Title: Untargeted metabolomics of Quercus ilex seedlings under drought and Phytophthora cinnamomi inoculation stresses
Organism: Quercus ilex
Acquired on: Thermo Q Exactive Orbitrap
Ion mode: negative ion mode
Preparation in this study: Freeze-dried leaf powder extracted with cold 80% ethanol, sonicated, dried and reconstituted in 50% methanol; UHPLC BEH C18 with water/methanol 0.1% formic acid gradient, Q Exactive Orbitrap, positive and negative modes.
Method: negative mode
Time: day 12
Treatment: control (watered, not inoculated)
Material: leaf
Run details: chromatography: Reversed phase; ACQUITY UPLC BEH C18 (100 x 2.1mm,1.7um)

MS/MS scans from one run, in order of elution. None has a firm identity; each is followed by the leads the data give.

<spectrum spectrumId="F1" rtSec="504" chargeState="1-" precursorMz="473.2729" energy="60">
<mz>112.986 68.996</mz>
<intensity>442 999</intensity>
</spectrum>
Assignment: Tentative composition C22H42NaO9-. This ion alone may not settle the call.
Peak formulas, by exact mass: 68.996 = CH2NaO2-; 112.986 = C2H2NaO4-

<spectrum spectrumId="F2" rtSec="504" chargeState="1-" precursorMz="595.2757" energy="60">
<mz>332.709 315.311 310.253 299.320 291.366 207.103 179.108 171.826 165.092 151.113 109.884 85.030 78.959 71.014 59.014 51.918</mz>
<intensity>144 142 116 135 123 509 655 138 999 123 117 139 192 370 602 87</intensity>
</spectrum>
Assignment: Tentative composition C30H43O12-.
Peak formulas, by exact mass: 59.014 = C2H3O2-; 71.014 = C3H3O2-; 85.030 = C4H5O2-; 151.113 = C10H15O-; 165.092 = C10H13O2-; 179.108 = C11H15O2-; 207.103 = C12H15O3-

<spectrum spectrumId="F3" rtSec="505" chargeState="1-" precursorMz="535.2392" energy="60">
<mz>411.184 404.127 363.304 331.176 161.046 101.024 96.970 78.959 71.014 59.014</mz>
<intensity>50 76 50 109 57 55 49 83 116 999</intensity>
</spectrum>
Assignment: Tentative composition C24H39O13-.
Peak formulas, by exact mass: 59.014 = C2H3O2-; 71.014 = C3H3O2-; 101.024 = C4H5O3-; 161.046 = C6H9O5-; 331.176 = C16H27O7-

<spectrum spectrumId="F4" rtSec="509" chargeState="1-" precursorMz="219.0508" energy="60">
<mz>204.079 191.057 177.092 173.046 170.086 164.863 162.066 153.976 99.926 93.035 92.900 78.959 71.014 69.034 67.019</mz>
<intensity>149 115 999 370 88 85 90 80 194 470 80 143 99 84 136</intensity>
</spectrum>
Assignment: Composition C8H11O7-; not identified further.

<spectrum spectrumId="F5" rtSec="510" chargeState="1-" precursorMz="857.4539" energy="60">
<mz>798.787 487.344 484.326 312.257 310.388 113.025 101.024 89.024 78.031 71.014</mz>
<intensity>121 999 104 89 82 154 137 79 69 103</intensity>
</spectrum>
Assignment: Tentatively CC1(C)CCC2(C(=O)OC3OC(COC4OC(CO)C(O)C(O)C4O)C(O)C(O)C3O)CCC3(C)C(=CCC4C5(C)CC(O)C(O)C(C)(CO)C5CCC43C)C2C1 or a related isomer (C42H68O15, [M+HCOO]-). Class: Prenol lipids.
Peak formulas, by exact mass: 71.014 = C3H3O2-; 89.024 = C3H5O3-; 101.024 = C4H5O3-; 113.025 = C5H5O3-; 487.344 = C30H47O5-

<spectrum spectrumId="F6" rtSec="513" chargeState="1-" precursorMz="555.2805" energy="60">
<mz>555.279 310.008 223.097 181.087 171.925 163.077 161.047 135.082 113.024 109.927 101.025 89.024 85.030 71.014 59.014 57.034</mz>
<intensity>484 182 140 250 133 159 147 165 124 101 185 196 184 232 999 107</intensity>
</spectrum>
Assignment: Tentative composition C28H43O11-.
Peak formulas, by exact mass: 57.034 = C3H5O-; 59.014 = C2H3O2-; 71.014 = C3H3O2-; 85.030 = C4H5O2-; 89.024 = C3H5O3-; 101.025 = C4H5O3-; 113.024 = C5H5O3-; 135.082 = C9H11O-; 163.077 = C10H11O2-; 181.087 = C10H13O3-; 223.097 = C12H15O4-; 555.279 = C28H43O11- precursor

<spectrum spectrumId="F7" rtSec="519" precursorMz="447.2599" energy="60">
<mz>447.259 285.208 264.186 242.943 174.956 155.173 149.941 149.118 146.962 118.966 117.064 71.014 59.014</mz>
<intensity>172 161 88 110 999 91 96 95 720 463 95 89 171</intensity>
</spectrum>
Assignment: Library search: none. No confident formula. Losses from the precursor: C6H10O5 to 285.208. Low-mass fragments fit 71.014 C3H3O2-, 59.014 C2H3O2-.

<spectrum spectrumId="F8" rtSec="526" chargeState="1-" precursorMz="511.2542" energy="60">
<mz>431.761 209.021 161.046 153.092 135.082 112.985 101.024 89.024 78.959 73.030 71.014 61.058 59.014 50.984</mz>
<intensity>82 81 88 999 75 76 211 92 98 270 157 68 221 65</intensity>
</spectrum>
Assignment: Tentative composition C26H39O10-.
Peak formulas, by exact mass: 59.014 = C2H3O2-; 71.014 = C3H3O2-; 73.030 = C3H5O2-; 89.024 = C3H5O3-; 101.024 = C4H5O3-; 135.082 = C9H11O-; 153.092 = C9H13O2-; 161.046 = C6H9O5-

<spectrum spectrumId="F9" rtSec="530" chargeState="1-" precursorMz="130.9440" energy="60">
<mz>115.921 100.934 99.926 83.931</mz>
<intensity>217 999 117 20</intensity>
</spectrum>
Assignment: Likely inorganic or metal-containing ion.

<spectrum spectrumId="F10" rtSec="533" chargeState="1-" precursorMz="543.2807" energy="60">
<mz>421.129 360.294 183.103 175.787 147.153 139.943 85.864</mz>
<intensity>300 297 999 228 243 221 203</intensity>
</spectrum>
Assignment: Tentative composition C27H43O11-. Some main peaks are unassigned, so the spectrum may be mixed.

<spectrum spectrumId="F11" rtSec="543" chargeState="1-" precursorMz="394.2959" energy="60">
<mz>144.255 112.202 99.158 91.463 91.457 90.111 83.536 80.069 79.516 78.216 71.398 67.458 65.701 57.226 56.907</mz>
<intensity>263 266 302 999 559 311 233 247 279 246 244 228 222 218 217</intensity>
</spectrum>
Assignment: Tentative composition C23H40NO4-. Some main peaks are unassigned, so the spectrum may be mixed.

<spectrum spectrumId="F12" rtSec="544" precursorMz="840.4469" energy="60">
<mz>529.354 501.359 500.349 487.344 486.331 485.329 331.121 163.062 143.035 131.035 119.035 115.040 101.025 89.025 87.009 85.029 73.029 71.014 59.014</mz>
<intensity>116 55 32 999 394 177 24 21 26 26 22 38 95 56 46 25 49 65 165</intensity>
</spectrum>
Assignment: C43H67O16-; most likely C42H66O14 as [M+HCOO]-. No structure assigned. Class: Prenol lipids. What was isolated is the M+1 isotope of that ion.

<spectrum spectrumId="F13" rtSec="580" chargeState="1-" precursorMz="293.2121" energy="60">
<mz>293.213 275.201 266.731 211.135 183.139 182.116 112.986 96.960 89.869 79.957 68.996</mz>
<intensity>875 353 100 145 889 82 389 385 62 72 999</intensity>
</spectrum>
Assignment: C18H29O3-; most likely C18H30O3 as [M-H]-. No structure assigned.

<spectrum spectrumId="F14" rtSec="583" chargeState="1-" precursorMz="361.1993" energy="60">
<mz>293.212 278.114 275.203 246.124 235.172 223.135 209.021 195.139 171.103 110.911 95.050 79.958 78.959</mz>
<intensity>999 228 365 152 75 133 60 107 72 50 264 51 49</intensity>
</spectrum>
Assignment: C19H30NaO5-; most likely C18H30O3 as [M-H+HCOONa]-. No structure assigned. This ion alone may not settle the call.
Peak formulas, by exact mass: 95.050 = C6H7O-; 171.103 = C9H15O3- (C10H15NaO2 lost); 195.139 = C12H19O2- (C7H11NaO3 lost); 223.135 = C13H19O3- (C6H11NaO2 lost); 246.124 = C13H19NaO3-•; 275.203 = C18H27O2- (CH3NaO3 lost); 278.114 = C13H19NaO5-•; 293.212 = C18H29O3- (CHNaO2 lost)

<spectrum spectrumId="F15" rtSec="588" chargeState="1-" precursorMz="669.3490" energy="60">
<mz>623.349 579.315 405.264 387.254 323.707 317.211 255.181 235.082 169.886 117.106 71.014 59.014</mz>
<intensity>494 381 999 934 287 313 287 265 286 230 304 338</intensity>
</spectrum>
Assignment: Tentative composition C34H53O13-.
Peak formulas, by exact mass: 59.014 = C2H3O2-; 71.014 = C3H3O2-; 235.082 = C9H15O7-; 387.254 = C24H35O4-; 405.264 = C24H37O5-

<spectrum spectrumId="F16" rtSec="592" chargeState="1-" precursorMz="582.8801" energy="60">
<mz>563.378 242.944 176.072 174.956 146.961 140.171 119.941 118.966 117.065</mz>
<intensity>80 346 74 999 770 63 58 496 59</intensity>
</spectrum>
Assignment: Likely inorganic or metal-containing ion.
